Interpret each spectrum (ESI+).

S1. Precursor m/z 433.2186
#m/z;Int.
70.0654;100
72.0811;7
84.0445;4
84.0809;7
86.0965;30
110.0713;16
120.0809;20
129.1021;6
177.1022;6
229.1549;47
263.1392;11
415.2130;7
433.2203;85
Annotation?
Low-mass fragments fit 129.1021 C6H13N2O+, 120.0809 C8H10N+, 110.0713 C5H8N3+, 86.0965 C5H12N+, 84.0809 C5H10N+, 72.0811 C4H10N+, 70.0654 C4H8N+. Retention time: 197 s.

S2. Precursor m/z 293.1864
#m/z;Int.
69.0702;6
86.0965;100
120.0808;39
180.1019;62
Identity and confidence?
[M+H]+ of C16H24N2O3; a weak lead is COC(=O)C(Cc1ccccc1)NC(=O)C(N)CC(C)C or something close to it. Class: Carboxylic acids and derivatives. Retention time: 197 s.
Peak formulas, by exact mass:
- 69.0702: C5H9+
- 86.0965: C5H12N+
- 120.0808: C8H10N+
- 180.1019: C10H14NO2+
Chance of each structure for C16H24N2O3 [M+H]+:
- COC(=O)C(Cc1ccccc1)NC(=O)C(N)CC(C)C, p=70%
- none of these, p=30%

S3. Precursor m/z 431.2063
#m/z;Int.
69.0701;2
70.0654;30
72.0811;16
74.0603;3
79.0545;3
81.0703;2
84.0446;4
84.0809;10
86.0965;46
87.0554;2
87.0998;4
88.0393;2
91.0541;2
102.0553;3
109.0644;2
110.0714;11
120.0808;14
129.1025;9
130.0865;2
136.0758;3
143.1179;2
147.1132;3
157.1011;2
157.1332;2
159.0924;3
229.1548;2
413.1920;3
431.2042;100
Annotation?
Low-mass fragments fit 147.1132 C6H15N2O2+, 136.0758 C8H10NO+, 130.0865 C6H12NO2+, 129.1025 C6H13N2O+, 120.0808 C8H10N+, 110.0714 C5H8N3+, 102.0553 C4H8NO2+, 86.0965 C5H12N+, 84.0809 C5H10N+, 84.0446 C4H6NO+, 79.0545 C6H7+, 74.0603 C3H8NO+, 72.0811 C4H10N+, 70.0654 C4H8N+, 69.0701 C5H9+. Retention time: 198 s.

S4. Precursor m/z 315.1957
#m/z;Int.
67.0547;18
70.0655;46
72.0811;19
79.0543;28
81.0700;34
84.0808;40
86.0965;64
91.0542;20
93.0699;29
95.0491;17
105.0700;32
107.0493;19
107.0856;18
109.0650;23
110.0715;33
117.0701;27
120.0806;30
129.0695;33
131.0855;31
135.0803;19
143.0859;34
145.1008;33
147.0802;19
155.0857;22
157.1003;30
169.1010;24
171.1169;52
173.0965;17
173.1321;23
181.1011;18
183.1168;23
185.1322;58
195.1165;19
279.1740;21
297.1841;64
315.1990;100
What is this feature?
Precursor loses H2O to 297.1841, 2 H2O to 279.1740. Low-mass fragments fit 173.1321 C13H17+, 171.1169 C13H15+, 169.1010 C13H13+, 155.0857 C12H11+, 145.1008 C11H13+, 143.0859 C11H11+, 135.0803 C9H11O+, 131.0855 C10H11+, 129.0695 C10H9+, 120.0806 C8H10N+, 117.0701 C9H9+, 110.0715 C5H8N3+, 109.0650 C7H9O+, 107.0856 C8H11+, 107.0493 C7H7O+, 105.0700 C8H9+, 95.0491 C6H7O+, 93.0699 C7H9+, 91.0542 C7H7+, 86.0965 C5H12N+, 84.0808 C5H10N+, 81.0700 C6H9+, 79.0543 C6H7+, 72.0811 C4H10N+, 70.0655 C4H8N+, 67.0547 C5H7+. Retention time: 203 s.

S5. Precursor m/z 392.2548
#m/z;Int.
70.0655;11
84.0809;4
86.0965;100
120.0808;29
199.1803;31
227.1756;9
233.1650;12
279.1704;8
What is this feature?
[M+H]+ of C21H33N3O4; a weak lead is Leu-Leu-Phe, CC(C)CC(N)C(=O)NC(CC(C)C)C(=O)NC(Cc1ccccc1)C(=O)O or something close to it. Class: Polypeptides. Retention time: 203 s.
Peak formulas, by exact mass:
- 70.0655: C4H8N+
- 84.0809: C5H10N+
- 86.0965: C5H12N+
- 120.0808: C8H10N+
- 199.1803: C11H23N2O+
- 227.1756: C12H23N2O2+
- 233.1650: C14H21N2O+
- 279.1704: C15H23N2O3+
Chance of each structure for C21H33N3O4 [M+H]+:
- Leu-Leu-Phe, CC(C)CC(N)C(=O)NC(CC(C)C)C(=O)NC(Cc1ccccc1)C(=O)O, p=21%
- Ile-Leu-Phe, CCC(C)C(N)C(=O)NC(CC(C)C)C(=O)NC(Cc1ccccc1)C(=O)O, p=5%
- Leu-Ile-Phe, CCC(C)C(NC(=O)C(N)CC(C)C)C(=O)NC(Cc1ccccc1)C(=O)O, p=5%
- Ile-Ile-Phe, CCC(C)C(N)C(=O)NC(C(=O)NC(Cc1ccccc1)C(=O)O)C(C)CC, p=4%
- none of these, p=65%

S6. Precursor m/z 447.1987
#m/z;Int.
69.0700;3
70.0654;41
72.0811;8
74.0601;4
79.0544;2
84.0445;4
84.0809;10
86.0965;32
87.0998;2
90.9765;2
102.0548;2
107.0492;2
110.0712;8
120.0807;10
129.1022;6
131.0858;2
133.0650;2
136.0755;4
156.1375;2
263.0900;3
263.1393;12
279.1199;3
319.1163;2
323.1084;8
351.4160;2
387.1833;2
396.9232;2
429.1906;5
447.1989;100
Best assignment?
Candidate ion formulas, none certain: C20H27N6O6+ (score 0.66, explains 90%). The first would be C20H26N6O6 as [M+H]+. Under C20H27N6O6+: fragments: 279.1199 C11H15N6O3+, 263.1393 C14H19N2O3+, 156.1375 C9H18NO+, 136.0755 C8H10NO+, 133.0650 C9H9O+, 131.0858 C10H11+, 129.1022 C6H13N2O+, 120.0807 C8H10N+, 110.0712 C5H8N3+, 107.0492 C7H7O+, 102.0548 C4H8NO2+, 86.0965 C5H12N+, 84.0809 C5H10N+, 84.0445 C4H6NO+, 79.0544 C6H7+, 74.0601 C3H8NO+, 72.0811 C4H10N+, 70.0654 C4H8N+, 69.0700 C5H9+. Retention time: 204 s.

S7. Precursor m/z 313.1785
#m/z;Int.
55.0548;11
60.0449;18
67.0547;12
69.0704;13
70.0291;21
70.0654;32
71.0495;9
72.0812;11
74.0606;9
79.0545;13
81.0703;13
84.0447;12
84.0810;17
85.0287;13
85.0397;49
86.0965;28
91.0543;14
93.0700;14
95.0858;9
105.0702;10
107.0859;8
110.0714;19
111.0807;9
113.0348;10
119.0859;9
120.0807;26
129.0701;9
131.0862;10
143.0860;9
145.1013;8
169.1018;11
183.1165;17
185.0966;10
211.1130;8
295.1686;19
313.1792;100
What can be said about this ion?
Precursor loses H2O to 295.1686. Low-mass fragments fit 145.1013 C11H13+, 143.0860 C11H11+, 129.0701 C10H9+, 120.0807 C8H10N+, 119.0859 C9H11+, 113.0348 C4H5N2O2+, 111.0807 C7H11O+, 110.0714 C5H8N3+, 107.0859 C8H11+, 105.0702 C8H9+, 95.0858 C7H11+, 93.0700 C7H9+, 91.0543 C7H7+, 86.0965 C5H12N+, 85.0397 C3H5N2O+, 85.0287 C4H5O2+, 84.0810 C5H10N+, 84.0447 C4H6NO+, 81.0703 C6H9+, 79.0545 C6H7+, 74.0606 C3H8NO+, 72.0812 C4H10N+, 71.0495 C4H7O+, 70.0654 C4H8N+, 70.0291 C3H4NO+, 69.0704 C5H9+, 67.0547 C5H7+, 60.0449 C2H6NO+, 55.0548 C4H7+. Retention time: 204 s.

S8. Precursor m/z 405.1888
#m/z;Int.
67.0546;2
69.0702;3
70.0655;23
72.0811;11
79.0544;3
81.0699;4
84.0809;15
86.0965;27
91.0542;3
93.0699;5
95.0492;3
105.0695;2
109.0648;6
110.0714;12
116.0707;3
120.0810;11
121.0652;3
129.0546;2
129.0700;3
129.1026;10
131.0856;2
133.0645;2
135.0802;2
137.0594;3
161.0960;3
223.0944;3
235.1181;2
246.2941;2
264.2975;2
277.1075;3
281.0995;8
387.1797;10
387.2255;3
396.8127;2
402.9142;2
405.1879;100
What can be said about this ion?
Low-mass fragments fit 135.0802 C9H11O+, 131.0856 C10H11+, 129.1026 C6H13N2O+, 129.0700 C10H9+, 129.0546 C6H9O3+, 121.0652 C8H9O+, 120.0810 C8H10N+, 116.0707 C5H10NO2+, 110.0714 C5H8N3+, 109.0648 C7H9O+, 105.0695 C8H9+, 95.0492 C6H7O+, 93.0699 C7H9+, 91.0542 C7H7+, 86.0965 C5H12N+, 84.0809 C5H10N+, 81.0699 C6H9+, 79.0544 C6H7+, 72.0811 C4H10N+, 70.0655 C4H8N+, 69.0702 C5H9+, 67.0546 C5H7+. Retention time: 205 s.

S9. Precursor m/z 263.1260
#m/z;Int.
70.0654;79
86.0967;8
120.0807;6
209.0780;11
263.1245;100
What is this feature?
Low-mass fragments fit 120.0807 C8H10N+, 86.0967 C5H12N+, 70.0654 C4H8N+. Retention time: 207 s.

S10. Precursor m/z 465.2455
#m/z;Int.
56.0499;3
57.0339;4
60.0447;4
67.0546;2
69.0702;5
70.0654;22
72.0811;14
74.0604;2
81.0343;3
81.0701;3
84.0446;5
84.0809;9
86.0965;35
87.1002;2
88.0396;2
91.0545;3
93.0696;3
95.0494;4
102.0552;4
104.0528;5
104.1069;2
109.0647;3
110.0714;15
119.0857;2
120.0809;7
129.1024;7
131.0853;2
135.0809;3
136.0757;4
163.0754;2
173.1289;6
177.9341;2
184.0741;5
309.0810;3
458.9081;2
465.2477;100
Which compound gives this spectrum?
Candidate ion formulas, none certain: C21H33N6O6+ (score 0.69, explains 93%). The first would be C21H32N6O6 as [M+H]+. Under C21H33N6O6+: peaks explained: 173.1289 C8H17N2O2+, 163.0754 C10H11O2+, 136.0757 C8H10NO+, 135.0809 C9H11O+, 131.0853 C10H11+, 129.1024 C6H13N2O+, 120.0809 C8H10N+, 119.0857 C9H11+, 110.0714 C5H8N3+, 109.0647 C7H9O+, 104.1069 C5H14NO+, 102.0552 C4H8NO2+, 95.0494 C6H7O+, 93.0696 C7H9+, 91.0545 C7H7+, 88.0396 C3H6NO2+, 86.0965 C5H12N+, 84.0809 C5H10N+, 84.0446 C4H6NO+, 81.0701 C6H9+, 81.0343 C5H5O+, 74.0604 C3H8NO+, 72.0811 C4H10N+, 70.0654 C4H8N+, 69.0702 C5H9+, 67.0546 C5H7+, 60.0447 C2H6NO+, 57.0339 C3H5O+, 56.0499 C3H6N+. Retention time: 210 s.

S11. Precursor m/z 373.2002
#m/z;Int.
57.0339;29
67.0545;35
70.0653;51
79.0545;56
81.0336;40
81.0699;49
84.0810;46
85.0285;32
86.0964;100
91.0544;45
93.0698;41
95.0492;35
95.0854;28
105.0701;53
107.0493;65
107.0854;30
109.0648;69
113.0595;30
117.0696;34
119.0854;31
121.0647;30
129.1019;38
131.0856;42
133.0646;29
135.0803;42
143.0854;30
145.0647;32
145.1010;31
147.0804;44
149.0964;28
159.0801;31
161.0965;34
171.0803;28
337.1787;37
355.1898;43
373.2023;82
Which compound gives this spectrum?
Candidate ion formulas, none certain: C17H30ClN4O3+ (score 0.18, explains 100%). Precursor loses H2O to 355.1898, 2 H2O to 337.1787. Low-mass fragments fit 149.0964 C10H13O+, 145.1010 C11H13+, 143.0854 C11H11+, 135.0803 C9H11O+, 131.0856 C10H11+, 129.1019 C6H13N2O+, 121.0647 C8H9O+, 119.0854 C9H11+, 117.0696 C9H9+, 113.0595 C6H9O2+, 109.0648 C7H9O+, 107.0854 C8H11+, 107.0493 C7H7O+, 105.0701 C8H9+, 95.0854 C7H11+, 95.0492 C6H7O+, 93.0698 C7H9+, 91.0544 C7H7+, 86.0964 C5H12N+, 85.0285 C4H5O2+, 84.0810 C5H10N+, 81.0699 C6H9+, 81.0336 C5H5O+, 79.0545 C6H7+, 70.0653 C4H8N+, 67.0545 C5H7+, 57.0339 C3H5O+. Retention time: 212 s.

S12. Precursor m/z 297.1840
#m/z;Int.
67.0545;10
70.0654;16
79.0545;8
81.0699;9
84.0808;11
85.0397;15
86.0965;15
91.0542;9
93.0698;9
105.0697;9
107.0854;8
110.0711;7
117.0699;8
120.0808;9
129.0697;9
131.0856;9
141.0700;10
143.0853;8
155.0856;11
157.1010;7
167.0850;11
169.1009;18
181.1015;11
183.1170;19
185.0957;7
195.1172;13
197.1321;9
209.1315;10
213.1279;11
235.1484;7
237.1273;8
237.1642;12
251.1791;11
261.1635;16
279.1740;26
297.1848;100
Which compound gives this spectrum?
Precursor loses H2O to 279.1740, 2 H2O to 261.1635, CH2O2 to 251.1791. Low-mass fragments fit 169.1009 C13H13+, 157.1010 C12H13+, 155.0856 C12H11+, 143.0853 C11H11+, 141.0700 C11H9+, 131.0856 C10H11+, 129.0697 C10H9+, 120.0808 C8H10N+, 117.0699 C9H9+, 110.0711 C5H8N3+, 107.0854 C8H11+, 105.0697 C8H9+, 93.0698 C7H9+, 91.0542 C7H7+, 86.0965 C5H12N+, 85.0397 C3H5N2O+, 84.0808 C5H10N+, 81.0699 C6H9+, 79.0545 C6H7+, 70.0654 C4H8N+, 67.0545 C5H7+. Retention time: 214 s.

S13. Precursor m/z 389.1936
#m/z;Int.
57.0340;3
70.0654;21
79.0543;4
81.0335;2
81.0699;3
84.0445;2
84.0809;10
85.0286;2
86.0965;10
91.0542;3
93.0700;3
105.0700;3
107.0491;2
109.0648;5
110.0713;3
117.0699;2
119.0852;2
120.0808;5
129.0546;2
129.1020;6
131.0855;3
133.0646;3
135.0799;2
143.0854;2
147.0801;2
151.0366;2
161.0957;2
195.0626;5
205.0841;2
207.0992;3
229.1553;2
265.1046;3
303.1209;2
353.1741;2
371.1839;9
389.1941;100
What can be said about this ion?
Candidate ion formulas, none certain: C18H25N6O4+ (score 0.64, explains 100%). The first would be C18H24N6O4 as [M+H]+. Under C18H25N6O4+: assigned ions: 371.1839 C18H23N6O3+, 265.1046 C10H13N6O3+, 229.1553 C11H21N2O3+, 207.0992 C8H11N6O+, 195.0626 C6H7N6O2+, 161.0957 C11H13O+, 147.0801 C10H11O+, 143.0854 C11H11+, 135.0799 C9H11O+, 133.0646 C9H9O+, 131.0855 C10H11+, 129.1020 C6H13N2O+, 129.0546 C6H9O3+, 120.0808 C8H10N+, 119.0852 C9H11+, 117.0699 C9H9+, 110.0713 C5H8N3+, 109.0648 C7H9O+, 107.0491 C7H7O+, 105.0700 C8H9+, 93.0700 C7H9+, 91.0542 C7H7+, 86.0965 C5H12N+, 85.0286 C4H5O2+, 84.0809 C5H10N+, 84.0445 C4H6NO+, 81.0699 C6H9+, 81.0335 C5H5O+, 79.0543 C6H7+, 70.0654 C4H8N+, 57.0340 C3H5O+. Precursor loses H2O to 371.1839. Retention time: 215 s.

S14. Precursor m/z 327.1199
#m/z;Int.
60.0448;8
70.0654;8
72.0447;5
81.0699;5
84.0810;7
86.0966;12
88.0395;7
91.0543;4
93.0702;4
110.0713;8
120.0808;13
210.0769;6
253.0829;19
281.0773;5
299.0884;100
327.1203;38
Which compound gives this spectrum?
Tentative composition C15H15N6O3+. Class: Azoles. Retention time: 216 s.
Peak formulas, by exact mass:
- 60.0448: C2H6NO+
- 70.0654: C4H8N+
- 72.0447: C3H6NO+
- 81.0699: C6H9+
- 84.0810: C5H10N+
- 88.0395: C3H6NO2+
- 91.0543: C7H7+
- 93.0702: C7H9+
- 110.0713: C5H8N3+
- 120.0808: C8H10N+
- 210.0769: C11H8N5+
- 253.0829: C12H9N6O+
- 281.0773: C13H9N6O2+
- 299.0884: C13H11N6O3+
- 327.1203: C15H15N6O3+ (precursor)
Chance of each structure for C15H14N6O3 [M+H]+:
- CCOC(=O)c1ncn2c1CN(C)C(=O)c1cc(N=[N+]=[N-])ccc1-2, p=46%
- none of these, p=54%

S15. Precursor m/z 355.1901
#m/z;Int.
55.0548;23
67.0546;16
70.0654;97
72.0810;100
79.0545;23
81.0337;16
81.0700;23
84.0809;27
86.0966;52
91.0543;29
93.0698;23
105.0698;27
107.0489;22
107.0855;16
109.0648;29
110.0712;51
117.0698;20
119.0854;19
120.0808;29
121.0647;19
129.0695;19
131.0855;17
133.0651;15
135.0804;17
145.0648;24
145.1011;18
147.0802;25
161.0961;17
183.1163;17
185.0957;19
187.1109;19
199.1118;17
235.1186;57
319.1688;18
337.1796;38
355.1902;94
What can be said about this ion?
Precursor loses H2O to 337.1796, 2 H2O to 319.1688. Low-mass fragments fit 145.1011 C11H13+, 135.0804 C9H11O+, 131.0855 C10H11+, 129.0695 C10H9+, 121.0647 C8H9O+, 120.0808 C8H10N+, 119.0854 C9H11+, 117.0698 C9H9+, 110.0712 C5H8N3+, 109.0648 C7H9O+, 107.0855 C8H11+, 107.0489 C7H7O+, 105.0698 C8H9+, 93.0698 C7H9+, 91.0543 C7H7+, 86.0966 C5H12N+, 84.0809 C5H10N+, 81.0700 C6H9+, 81.0337 C5H5O+, 79.0545 C6H7+, 72.0810 C4H10N+, 70.0654 C4H8N+, 67.0546 C5H7+, 55.0548 C4H7+. Retention time: 216 s.

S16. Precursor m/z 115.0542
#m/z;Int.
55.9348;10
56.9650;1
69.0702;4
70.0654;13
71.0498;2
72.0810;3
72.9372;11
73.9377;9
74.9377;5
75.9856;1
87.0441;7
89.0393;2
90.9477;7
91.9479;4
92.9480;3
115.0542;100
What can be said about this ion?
Likely inorganic or metal-containing ion. A better scan would help confirm this. Retention time: 220 s.

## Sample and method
Source given for the study: environmental samples
Mass spectrometer: Q Exactive
Method: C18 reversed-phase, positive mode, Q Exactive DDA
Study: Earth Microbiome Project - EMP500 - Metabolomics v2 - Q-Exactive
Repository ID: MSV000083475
